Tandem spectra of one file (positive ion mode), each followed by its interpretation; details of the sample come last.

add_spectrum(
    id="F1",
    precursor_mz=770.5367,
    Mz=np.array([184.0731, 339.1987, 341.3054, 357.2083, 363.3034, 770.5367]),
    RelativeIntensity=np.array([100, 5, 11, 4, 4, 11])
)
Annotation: Tentatively the lipid PC 34:4;O (C42H76NO9P, [M+H]+). This scan alone may not settle the call. Retention time: 15.5 min.
Peak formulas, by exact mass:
- 184.0731 C5H15NO4P+
- 341.3054 C21H41O3+
- 770.5367 C42H77NO9P+ (precursor)

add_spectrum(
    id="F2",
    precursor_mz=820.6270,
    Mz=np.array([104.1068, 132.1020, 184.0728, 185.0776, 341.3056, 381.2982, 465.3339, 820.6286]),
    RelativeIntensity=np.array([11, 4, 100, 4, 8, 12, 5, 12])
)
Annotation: C48H87NO7P+; most likely C48H86NO7P as [M+H]+. No structure assigned. Likely class: Glycerophospholipids. Retention time: 15.6 min.
Peak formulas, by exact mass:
- 104.1068 C5H14NO+
- 132.1020 C6H14NO2+
- 184.0728 C5H15NO4P+
- 341.3056 C21H41O3+
- 381.2982 C23H41O4+
- 465.3339 C24H50O6P+
- 820.6286 C48H87NO7P+ (precursor)

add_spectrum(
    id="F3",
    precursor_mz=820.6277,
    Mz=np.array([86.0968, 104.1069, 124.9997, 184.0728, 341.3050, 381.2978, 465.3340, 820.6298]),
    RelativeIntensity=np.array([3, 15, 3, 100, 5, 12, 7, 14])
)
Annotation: C48H87NO7P+; most likely C48H86NO7P as [M+H]+. No structure assigned. Likely class: Glycerophospholipids. Retention time: 15.7 min.
Peak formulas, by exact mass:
- 104.1069 C5H14NO+
- 184.0728 C5H15NO4P+
- 341.3050 C21H41O3+
- 381.2978 C23H41O4+
- 465.3340 C24H50O6P+
- 820.6298 C48H87NO7P+ (precursor)

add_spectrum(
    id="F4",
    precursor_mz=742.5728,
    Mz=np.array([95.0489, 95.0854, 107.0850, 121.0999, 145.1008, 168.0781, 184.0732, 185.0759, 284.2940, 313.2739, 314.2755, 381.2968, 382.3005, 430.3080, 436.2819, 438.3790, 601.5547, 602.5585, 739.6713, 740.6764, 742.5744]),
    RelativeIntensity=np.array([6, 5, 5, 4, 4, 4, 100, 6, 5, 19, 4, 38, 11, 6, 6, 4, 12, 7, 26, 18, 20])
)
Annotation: Ion formula probably C42H81NO7P+. Retention time: 15.9 min.
Peak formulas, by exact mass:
- 95.0489 C6H7O+
- 95.0854 C7H11+
- 107.0850 C8H11+
- 168.0781 C5H15NO3P+
- 184.0732 C5H15NO4P+
- 284.2940 C18H38NO+
- 313.2739 C19H37O3+
- 381.2968 C23H41O4+
- 430.3080 C23H45NO4P+
- 436.2819 C21H43NO6P+
- 601.5547 C40H73O3+
- 602.5585 C36H77NO3P+
- 742.5744 C42H81NO7P+ (precursor)

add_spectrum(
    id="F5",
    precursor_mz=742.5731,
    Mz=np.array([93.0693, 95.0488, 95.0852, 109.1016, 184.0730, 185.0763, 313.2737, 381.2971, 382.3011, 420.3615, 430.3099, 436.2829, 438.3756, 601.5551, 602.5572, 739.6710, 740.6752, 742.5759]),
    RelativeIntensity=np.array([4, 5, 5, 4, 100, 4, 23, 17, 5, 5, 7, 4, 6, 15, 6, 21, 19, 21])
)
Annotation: Ion formula probably C42H81NO7P+. Retention time: 15.9 min.
Peak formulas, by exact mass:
- 93.0693 C7H9+
- 95.0488 C6H7O+
- 95.0852 C7H11+
- 109.1016 C8H13+
- 184.0730 C5H15NO4P+
- 313.2737 C19H37O3+
- 381.2971 C23H41O4+
- 420.3615 C23H51NO3P+
- 430.3099 C23H45NO4P+
- 436.2829 C21H43NO6P+
- 601.5551 C40H73O3+
- 742.5759 C42H81NO7P+ (precursor)

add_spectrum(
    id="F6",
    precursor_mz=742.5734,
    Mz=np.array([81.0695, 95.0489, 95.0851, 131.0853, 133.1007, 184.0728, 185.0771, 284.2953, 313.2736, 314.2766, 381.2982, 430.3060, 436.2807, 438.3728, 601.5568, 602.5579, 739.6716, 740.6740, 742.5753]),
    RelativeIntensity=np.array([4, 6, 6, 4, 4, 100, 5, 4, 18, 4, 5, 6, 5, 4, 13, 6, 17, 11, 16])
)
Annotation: Ion formula probably C42H81NO7P+. Retention time: 16.0 min.
Peak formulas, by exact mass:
- 95.0489 C6H7O+
- 95.0851 C7H11+
- 184.0728 C5H15NO4P+
- 313.2736 C19H37O3+
- 381.2982 C23H41O4+
- 430.3060 C23H45NO4P+
- 436.2807 C21H43NO6P+
- 601.5568 C40H73O3+
- 742.5753 C42H81NO7P+ (precursor)

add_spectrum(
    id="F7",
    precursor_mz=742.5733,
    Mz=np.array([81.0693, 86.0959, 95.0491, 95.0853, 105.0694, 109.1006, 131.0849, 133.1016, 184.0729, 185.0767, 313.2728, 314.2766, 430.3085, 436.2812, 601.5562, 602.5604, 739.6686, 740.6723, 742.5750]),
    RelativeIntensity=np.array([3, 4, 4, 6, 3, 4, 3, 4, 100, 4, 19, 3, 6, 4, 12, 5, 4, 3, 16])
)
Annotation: Ion formula probably C42H81NO7P+. Likely class: Glycerophospholipids. Retention time: 16.1 min.
Peak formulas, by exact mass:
- 86.0959 C5H12N+
- 95.0853 C7H11+
- 184.0729 C5H15NO4P+
- 313.2728 C19H37O3+
- 430.3085 C23H45NO4P+
- 436.2812 C21H43NO6P+
- 601.5562 C40H73O3+
- 742.5750 C42H81NO7P+ (precursor)

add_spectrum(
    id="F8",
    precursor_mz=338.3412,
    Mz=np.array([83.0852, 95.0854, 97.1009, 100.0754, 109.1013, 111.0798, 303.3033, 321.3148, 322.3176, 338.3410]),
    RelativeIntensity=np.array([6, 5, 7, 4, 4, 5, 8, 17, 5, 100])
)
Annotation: C22H44NO+; most likely C22H43NO as [M+H]+. No structure assigned. Retention time: 16.7 min.
Peak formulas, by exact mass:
- 83.0852 C6H11+
- 95.0854 C7H11+
- 97.1009 C7H13+
- 100.0754 C5H10NO+
- 109.1013 C8H13+
- 111.0798 C7H11O+
- 303.3033 C22H39+
- 321.3148 C22H41O+
- 338.3410 C22H44NO+ (precursor)

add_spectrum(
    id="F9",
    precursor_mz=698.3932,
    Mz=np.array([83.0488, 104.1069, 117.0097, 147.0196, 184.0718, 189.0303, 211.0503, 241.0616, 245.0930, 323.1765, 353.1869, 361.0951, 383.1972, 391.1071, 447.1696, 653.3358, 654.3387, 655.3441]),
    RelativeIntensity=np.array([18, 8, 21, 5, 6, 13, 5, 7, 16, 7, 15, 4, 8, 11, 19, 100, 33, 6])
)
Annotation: Neutral losses: C2H7N to 653.3358. Small ions: 104.1069 C5H14NO+. Retention time: 16.9 min.

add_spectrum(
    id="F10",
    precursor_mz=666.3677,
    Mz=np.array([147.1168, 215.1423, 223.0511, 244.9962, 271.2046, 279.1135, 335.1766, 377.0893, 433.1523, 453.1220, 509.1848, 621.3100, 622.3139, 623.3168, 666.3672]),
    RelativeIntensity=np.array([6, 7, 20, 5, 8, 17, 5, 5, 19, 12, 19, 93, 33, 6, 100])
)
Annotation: Neutral losses: C2H7N to 621.3100. Small ions: 147.1168 C11H15+. Retention time: 17.0 min.

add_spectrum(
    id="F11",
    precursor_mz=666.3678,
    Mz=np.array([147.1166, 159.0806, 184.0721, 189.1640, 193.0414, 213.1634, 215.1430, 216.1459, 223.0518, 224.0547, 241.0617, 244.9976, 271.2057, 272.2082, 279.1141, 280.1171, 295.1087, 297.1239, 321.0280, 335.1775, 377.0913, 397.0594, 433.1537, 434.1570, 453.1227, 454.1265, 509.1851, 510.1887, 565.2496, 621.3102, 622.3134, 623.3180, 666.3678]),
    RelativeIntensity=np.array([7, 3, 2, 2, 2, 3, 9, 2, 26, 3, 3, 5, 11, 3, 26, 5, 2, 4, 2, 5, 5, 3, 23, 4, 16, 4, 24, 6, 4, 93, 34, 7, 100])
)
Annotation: Neutral losses: C2H7N to 621.3102. Small ions: 147.1166 C11H15+. Retention time: 17.0 min.

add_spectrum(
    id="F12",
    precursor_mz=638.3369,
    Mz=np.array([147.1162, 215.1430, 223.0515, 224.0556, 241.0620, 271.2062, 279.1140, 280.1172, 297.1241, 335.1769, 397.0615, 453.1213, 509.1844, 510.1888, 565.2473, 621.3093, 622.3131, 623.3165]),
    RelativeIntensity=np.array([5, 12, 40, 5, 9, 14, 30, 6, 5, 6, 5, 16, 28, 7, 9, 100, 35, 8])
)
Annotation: Ion formula probably C33H54NO7P2+. Retention time: 17.0 min.
Candidates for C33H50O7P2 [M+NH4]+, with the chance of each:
- CC(C)(C)c1ccc(OP2OCC3(CO2)COP(=O)(Oc2ccc(C(C)(C)C)cc2C(C)(C)C)OC3)c(C(C)(C)C)c1: 0.45
- none of these: 0.55
Peak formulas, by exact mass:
- 147.1162 C11H15+
- 215.1430 C15H19O+
- 223.0515 C11H12O3P+
- 241.0620 C11H14O4P+
- 271.2062 C19H27O+
- 297.1241 C15H22O4P+
- 397.0615 C17H19O7P2+
- 453.1213 C21H27O7P2+
- 509.1844 C25H35O7P2+
- 565.2473 C29H43O7P2+
- 621.3093 C33H51O7P2+

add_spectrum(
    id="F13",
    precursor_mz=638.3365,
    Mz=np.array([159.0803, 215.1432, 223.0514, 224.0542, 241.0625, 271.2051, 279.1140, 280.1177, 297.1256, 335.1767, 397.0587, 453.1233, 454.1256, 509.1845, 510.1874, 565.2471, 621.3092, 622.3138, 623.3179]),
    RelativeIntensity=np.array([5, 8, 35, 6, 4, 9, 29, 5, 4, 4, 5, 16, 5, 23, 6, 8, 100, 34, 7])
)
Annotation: Ion formula probably C33H54NO7P2+. Retention time: 17.1 min.
Candidates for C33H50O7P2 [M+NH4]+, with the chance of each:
- CC(C)(C)c1ccc(OP2OCC3(CO2)COP(=O)(Oc2ccc(C(C)(C)C)cc2C(C)(C)C)OC3)c(C(C)(C)C)c1: 0.45
- none of these: 0.55
Peak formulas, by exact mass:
- 159.0803 C11H11O+
- 215.1432 C15H19O+
- 223.0514 C11H12O3P+
- 271.2051 C19H27O+
- 397.0587 C17H19O7P2+
- 453.1233 C21H27O7P2+
- 509.1845 C25H35O7P2+
- 565.2471 C29H43O7P2+
- 621.3092 C33H51O7P2+

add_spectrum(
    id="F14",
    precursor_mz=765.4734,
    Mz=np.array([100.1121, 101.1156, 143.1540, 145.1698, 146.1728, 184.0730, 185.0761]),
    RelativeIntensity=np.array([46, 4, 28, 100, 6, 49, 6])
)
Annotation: Small ions: 145.1698 C8H21N2+, 143.1540 C8H19N2+, 100.1121 C6H14N+. Retention time: 17.1 min.

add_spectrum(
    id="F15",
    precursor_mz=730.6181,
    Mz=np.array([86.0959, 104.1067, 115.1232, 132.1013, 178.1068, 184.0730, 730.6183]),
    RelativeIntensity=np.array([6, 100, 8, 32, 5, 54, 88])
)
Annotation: Small ions: 115.1232 C6H15N2+, 104.1067 C5H14NO+, 86.0959 C5H12N+. Retention time: 17.1 min.

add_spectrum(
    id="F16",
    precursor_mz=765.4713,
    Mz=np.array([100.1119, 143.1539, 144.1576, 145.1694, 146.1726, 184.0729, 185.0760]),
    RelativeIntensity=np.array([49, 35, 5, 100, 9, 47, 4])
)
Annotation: Small ions: 145.1694 C8H21N2+, 143.1539 C8H19N2+, 100.1119 C6H14N+. Retention time: 17.1 min.

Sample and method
Organism or sample type: Leucetta (sponge)
Material: frozen sponge tissue
Setting: Solomon Islands
Method: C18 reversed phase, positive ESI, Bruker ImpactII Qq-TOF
Extract: dichloromethane-methanol (1:1)
Data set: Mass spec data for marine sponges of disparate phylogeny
Tags: Marine sponge, Natural products
